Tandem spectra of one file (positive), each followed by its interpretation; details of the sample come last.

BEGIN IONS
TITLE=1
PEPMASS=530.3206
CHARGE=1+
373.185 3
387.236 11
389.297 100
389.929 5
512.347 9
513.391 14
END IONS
Tentative composition C27H49NO7P+. Observed at 18.1 min.

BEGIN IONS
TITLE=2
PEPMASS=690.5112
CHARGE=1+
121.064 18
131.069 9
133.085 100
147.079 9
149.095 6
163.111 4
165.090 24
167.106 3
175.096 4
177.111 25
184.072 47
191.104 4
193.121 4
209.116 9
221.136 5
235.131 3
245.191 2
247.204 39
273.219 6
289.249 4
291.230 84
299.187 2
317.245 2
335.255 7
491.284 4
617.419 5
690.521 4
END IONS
Low-mass fragments fit 133.085 C6H13O3+, 121.064 C8H9O+. Commonly read as 133.085 (polyethylene glycol unit), though other structures fit. Observed at 18.8 min.

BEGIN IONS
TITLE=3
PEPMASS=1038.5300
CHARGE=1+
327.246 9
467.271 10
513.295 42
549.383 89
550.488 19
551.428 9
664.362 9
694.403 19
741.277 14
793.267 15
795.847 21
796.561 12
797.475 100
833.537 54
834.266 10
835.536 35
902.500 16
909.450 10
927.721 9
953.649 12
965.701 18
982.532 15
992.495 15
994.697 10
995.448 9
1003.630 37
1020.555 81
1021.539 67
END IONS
Tentative composition C49H82NO22+. What was isolated is the M+2 isotope of that ion. Observed at 19.7 min.

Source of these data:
Organism: Homo sapiens
MS platform: LTQ Orbitrap Velos
Preparation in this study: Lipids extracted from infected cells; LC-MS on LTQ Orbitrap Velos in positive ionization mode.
Run details: time: 12 h post-infection; material: cells; treatment: icSARS-CoV infection; dose: MOI 5; method: lipidomics, positive ionization, LTQ Orbitrap Velos; strain: 2B4
Dataset: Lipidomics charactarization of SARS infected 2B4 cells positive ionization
